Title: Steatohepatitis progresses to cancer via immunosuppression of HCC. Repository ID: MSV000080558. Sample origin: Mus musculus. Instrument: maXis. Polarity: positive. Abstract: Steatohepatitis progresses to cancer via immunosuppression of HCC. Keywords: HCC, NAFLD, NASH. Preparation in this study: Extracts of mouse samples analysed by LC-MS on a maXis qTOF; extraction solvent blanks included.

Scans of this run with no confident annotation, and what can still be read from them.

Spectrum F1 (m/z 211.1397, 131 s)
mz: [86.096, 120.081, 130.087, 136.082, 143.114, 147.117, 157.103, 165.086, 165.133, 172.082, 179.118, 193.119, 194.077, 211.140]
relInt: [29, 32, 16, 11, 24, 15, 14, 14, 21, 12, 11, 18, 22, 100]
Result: Mass differences fit CH2O2 to 165.133. Small ions: 86.096 C5H12N+. Formula: undetermined. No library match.

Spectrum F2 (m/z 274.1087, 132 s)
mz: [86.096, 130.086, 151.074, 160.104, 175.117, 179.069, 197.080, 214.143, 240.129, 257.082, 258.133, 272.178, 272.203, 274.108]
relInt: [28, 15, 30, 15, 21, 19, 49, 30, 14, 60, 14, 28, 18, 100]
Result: Mass differences fit NH3 to 257.082. Candidate ion formulas, none certain: C12H20NO4S+ 0.50; C15H16NO4+ 0.21. If C12H20NO4S+: main product ions: 257.082 C12H17O4S+, 214.143 C11H20NO3+, 197.080 C10H13O4+, 179.069 C10H11O3+, 151.074 C9H11O2+. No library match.

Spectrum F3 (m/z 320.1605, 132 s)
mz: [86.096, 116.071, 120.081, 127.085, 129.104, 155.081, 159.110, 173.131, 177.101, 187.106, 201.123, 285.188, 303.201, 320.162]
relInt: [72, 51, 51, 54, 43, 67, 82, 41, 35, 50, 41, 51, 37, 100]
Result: Small ions: 116.071 C5H10NO2+, 86.096 C5H12N+. Formula: undetermined. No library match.

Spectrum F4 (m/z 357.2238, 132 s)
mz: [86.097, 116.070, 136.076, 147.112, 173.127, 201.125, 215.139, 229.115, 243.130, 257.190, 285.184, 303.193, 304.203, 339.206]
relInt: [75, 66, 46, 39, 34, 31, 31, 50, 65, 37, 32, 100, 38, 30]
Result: Mass differences fit 3 H2O to 303.193. Small ions: 116.070 C5H10NO2+, 86.097 C5H12N+. Formula: undetermined. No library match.

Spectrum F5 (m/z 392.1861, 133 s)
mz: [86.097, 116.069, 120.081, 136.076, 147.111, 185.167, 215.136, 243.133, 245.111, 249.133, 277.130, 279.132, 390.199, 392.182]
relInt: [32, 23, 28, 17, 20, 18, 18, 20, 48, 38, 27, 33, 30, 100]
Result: Small ions: 116.069 C5H10NO2+, 86.097 C5H12N+. Formula: undetermined. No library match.

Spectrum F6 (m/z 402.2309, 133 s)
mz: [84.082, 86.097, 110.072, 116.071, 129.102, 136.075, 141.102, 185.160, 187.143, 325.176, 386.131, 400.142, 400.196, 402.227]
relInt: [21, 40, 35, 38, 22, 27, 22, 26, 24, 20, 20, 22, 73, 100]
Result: Small ions: 116.071 C5H10NO2+, 86.097 C5H12N+, 84.082 C5H10N+. Formula: undetermined. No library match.

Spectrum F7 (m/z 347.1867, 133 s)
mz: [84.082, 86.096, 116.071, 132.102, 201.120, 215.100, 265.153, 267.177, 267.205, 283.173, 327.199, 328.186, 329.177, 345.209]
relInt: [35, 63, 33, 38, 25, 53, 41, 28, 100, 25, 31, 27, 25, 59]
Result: Mass differences fit H2O to 329.177, CH2O2 + H2O to 283.173. Small ions: 116.071 C5H10NO2+, 86.096 C5H12N+, 84.082 C5H10N+. Formula: undetermined. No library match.

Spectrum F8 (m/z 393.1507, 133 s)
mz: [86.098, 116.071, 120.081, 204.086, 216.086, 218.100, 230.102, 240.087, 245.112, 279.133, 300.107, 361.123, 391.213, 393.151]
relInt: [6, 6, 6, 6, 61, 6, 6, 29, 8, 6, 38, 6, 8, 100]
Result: Tentatively COC(=O)NC(C(=O)OC)C(O)Cc1c(C)nc2n(C)c3nc[nH]c3c(=O)n12 (C16H20N6O6, [M+H]+).
Structure candidates for C16H20N6O6 [M+H]+, most likely first: COC(=O)NC(C(=O)OC)C(O)Cc1c(C)nc2n(C)c3nc[nH]c3c(=O)n12: 63%; COC(=O)NC(CC(O)c1c(C)nc2n(C)c3nc[nH]c3c(=O)n12)C(=O)OC (in silico): 3%; not listed: 34%
Fragment ions: m/z 393.151 C16H21N6O6+ precursor; m/z 361.123 C15H17N6O5+ loss of CH4O; m/z 300.107 C14H14N5O3+ loss of C2H7NO3; m/z 218.100 C9H16NO5+; m/z 120.081 C8H10N+; m/z 116.071 C5H10NO2+; m/z 86.098 C5H12N+

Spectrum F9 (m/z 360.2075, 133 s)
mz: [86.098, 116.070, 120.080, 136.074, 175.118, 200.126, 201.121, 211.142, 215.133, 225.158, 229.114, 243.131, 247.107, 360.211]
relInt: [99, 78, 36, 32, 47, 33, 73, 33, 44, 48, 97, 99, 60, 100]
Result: Likely formula C16H29N3O6 ([M+H]+, ion C16H30N3O6+). This scan alone may not settle the call.
Fragment ions: m/z 360.211 C16H30N3O6+ precursor; m/z 247.107 C13H15N2O3+; m/z 243.131 C11H19N2O4+; m/z 225.158 C12H21N2O2+; m/z 211.142 C11H19N2O2+; m/z 201.121 C9H17N2O3+; m/z 200.126 C10H18NO3+; m/z 136.074 C8H10NO+; m/z 120.080 C8H10N+; m/z 116.070 C5H10NO2+

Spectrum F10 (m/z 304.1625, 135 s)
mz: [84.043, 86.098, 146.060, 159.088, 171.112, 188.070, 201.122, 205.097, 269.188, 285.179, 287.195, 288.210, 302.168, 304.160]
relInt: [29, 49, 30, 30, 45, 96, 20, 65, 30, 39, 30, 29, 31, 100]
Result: Small ions: 86.098 C5H12N+. Candidate ion formulas, none certain: C16H22N3O3+ 0.43. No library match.

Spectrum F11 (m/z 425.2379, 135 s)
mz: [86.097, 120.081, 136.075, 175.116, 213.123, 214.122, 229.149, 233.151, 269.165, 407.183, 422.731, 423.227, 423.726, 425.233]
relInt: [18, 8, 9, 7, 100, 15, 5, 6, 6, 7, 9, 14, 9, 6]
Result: Tentative composition C20H33N4O6+. This scan alone may not settle the call.
Fragment ions: m/z 425.233 C20H33N4O6+ precursor; m/z 269.165 C17H21N2O+; m/z 214.122 C14H16NO+; m/z 213.123 C10H17N2O3+; m/z 136.075 C8H10NO+; m/z 120.081 C8H10N+; m/z 86.097 C5H12N+

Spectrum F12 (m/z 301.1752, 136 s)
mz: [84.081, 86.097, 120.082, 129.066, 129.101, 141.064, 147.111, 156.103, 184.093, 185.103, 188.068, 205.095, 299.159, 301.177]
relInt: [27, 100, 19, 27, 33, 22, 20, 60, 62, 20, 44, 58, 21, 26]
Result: Tentative composition C14H25N2O5+. This ion alone may not settle the call.
Fragment ions: m/z 301.177 C14H25N2O5+ precursor; m/z 205.095 C11H13N2O2+ loss of C3H12O3; m/z 188.068 C11H10NO2+; m/z 147.111 C6H15N2O2+; m/z 141.064 C6H9N2O2+; m/z 129.101 C6H13N2O+; m/z 129.066 C5H9N2O2+; m/z 86.097 C5H12N+; m/z 84.081 C5H10N+

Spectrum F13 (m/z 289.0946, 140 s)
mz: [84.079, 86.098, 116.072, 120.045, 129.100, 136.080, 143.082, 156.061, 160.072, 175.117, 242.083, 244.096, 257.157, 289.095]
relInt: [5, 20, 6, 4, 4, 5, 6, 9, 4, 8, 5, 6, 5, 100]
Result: Small ions: 116.072 C5H10NO2+, 86.098 C5H12N+, 84.079 C5H10N+. Formula: undetermined. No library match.

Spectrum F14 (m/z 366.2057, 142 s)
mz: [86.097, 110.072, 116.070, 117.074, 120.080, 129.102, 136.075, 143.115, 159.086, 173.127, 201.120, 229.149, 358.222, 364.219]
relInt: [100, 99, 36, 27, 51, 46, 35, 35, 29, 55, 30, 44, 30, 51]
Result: Tentative composition C14H33NNaO8+. This ion alone may not settle the call.

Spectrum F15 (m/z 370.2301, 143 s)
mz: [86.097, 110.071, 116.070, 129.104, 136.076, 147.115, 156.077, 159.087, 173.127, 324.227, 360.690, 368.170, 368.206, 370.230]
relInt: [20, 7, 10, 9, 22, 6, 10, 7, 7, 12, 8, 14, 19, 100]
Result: Tentative composition C18H32N3O5+. This scan alone may not settle the call.
Fragment ions: m/z 370.230 C18H32N3O5+ precursor; m/z 324.227 C17H30N3O3+ loss of CH2O2; m/z 173.127 C8H17N2O2+; m/z 156.077 C6H10N3O2+; m/z 147.115 C11H15+; m/z 136.076 C8H10NO+; m/z 116.070 C5H10NO2+; m/z 110.071 C5H8N3+; m/z 86.097 C5H12N+
